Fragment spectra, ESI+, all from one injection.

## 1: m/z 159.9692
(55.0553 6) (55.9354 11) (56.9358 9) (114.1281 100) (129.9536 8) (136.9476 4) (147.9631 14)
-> Likely inorganic or metal-containing ion. Observed at 532 s.

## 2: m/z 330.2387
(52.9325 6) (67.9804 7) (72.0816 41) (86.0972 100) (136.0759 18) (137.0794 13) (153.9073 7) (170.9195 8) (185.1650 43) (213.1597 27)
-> Likely formula C16H31N3O4 ([M+H]+, ion C16H32N3O4+). Observed at 531 s.
Chance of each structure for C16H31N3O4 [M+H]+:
  11% Leu-Val-Val, CC(C)CC(N)C(=O)NC(C(=O)NC(C(=O)O)C(C)C)C(C)C
  5% Ile-Val-Val, CCC(C)C(N)C(=O)NC(C(=O)NC(C(=O)O)C(C)C)C(C)C
  5% Val-Ile-Val, CCC(C)C(NC(=O)C(N)C(C)C)C(=O)NC(C(=O)O)C(C)C
  3% Val-Leu-Val, CC(C)CC(NC(=O)C(N)C(C)C)C(=O)NC(C(=O)O)C(C)C
  76% none of these
Peak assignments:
  185.1650 C10H21N2O+
  136.0759 C8H10NO+
  86.0972 C5H12N+
  72.0816 C4H10N+

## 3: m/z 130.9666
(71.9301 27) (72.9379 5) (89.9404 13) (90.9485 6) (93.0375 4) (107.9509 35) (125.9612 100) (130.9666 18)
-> Likely inorganic or metal-containing ion. Observed at 529 s.

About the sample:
MS platform: Q Exactive
Sample: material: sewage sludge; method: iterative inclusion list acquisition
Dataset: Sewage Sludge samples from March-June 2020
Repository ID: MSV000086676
